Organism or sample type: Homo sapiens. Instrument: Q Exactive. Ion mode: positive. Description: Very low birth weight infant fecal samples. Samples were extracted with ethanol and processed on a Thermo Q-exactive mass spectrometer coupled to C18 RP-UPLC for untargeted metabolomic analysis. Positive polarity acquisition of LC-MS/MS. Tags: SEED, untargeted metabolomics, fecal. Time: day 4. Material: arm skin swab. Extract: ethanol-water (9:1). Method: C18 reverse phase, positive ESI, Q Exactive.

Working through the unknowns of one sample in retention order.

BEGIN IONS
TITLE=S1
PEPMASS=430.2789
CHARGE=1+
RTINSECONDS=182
71.0495 532 C4H7O+
85.0649 438 C5H9O+
93.0700 519 C7H9+
95.0856 519 C7H11+
99.0442 863 C5H7O2+
107.0857 847 C8H11+
109.0649 489 C7H9O+
109.1013 730 C8H13+
119.0857 534 C9H11+
123.0806 772
125.0962 999
127.1119 812 C8H15O+
133.1014 504 C10H13+
143.1068 627 C8H15O2+
149.0599 858 C9H9O2+
151.1118 451 C10H15O+
209.1176 609 C12H17O3+
377.2323 879 C22H33O5+ (loss of 2 H2O + NH3)
END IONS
Likely formula C22H36O7 ([M+NH4]+, ion C22H40NO7+).
Chance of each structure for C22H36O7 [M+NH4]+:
CCC(C)COCCOCCOCCOCCOCCOC(=O)c1ccccc1: 11%
CCCCCOCCOCCOCCOCCOCCOC(=O)c1ccccc1: 11%
none of these: 78%

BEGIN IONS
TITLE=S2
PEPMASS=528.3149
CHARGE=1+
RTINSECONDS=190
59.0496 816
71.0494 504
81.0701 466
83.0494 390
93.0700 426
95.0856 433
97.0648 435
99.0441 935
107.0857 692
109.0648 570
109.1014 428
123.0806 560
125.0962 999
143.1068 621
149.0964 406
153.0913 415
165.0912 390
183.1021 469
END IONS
Tentative formulas, best first: C27H46NO9+ (score 0.28, explains 100%); C31H46NO4S+ (score 0.09, explains 100%). By mass alone: 109.1014 C8H13+, 107.0857 C8H11+, 95.0856 C7H11+, 93.0700 C7H9+, 81.0701 C6H9+, 71.0494 C4H7O+, 59.0496 C3H7O+.

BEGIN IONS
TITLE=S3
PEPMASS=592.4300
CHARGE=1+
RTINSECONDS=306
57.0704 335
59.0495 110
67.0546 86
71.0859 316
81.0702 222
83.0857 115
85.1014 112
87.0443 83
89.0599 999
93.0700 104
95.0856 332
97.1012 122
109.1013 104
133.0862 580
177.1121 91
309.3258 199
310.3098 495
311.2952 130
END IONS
Ion formula probably C35H59O7+. The selected precursor is its M+1 isotope peak.

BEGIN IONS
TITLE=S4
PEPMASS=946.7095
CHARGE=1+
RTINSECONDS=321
55.0547 63 C4H7+
57.0704 68 C4H9+
67.0544 41 C5H7+
69.0703 155 C5H9+
71.0857 62 C5H11+
73.0652 56 C4H9O+
81.0701 126 C6H9+
83.0857 212 C6H11+
85.1014 54 C6H13+
87.0443 163 C4H7O2+
89.0598 999 C4H9O2+
90.9767 56
95.0857 71 C7H11+
97.1012 203 C7H13+
111.1170 58 C8H15+
131.0706 41 C6H11O3+
133.0860 559 C6H13O3+
177.1127 154 C8H17O4+
END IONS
[M+NH4]+ of C48H96O16; a weak lead is CCCCCCCCC=CCCCCCCCCOCCOCCOCCOCCOCCOCCOCCOCCOCCOCCOCCOCCOCCOCCOCCO or something close to it.
Chance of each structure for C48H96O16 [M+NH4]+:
CCCCCCCCC=CCCCCCCCCOCCOCCOCCOCCOCCOCCOCCOCCOCCOCCOCCOCCOCCOCCOCCO: 38%
none of these: 62%

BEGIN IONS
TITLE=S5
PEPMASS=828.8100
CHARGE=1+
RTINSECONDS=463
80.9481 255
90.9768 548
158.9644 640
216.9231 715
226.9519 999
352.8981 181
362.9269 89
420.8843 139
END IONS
Likely salt cluster ion: C11H11O22ClNa13+.
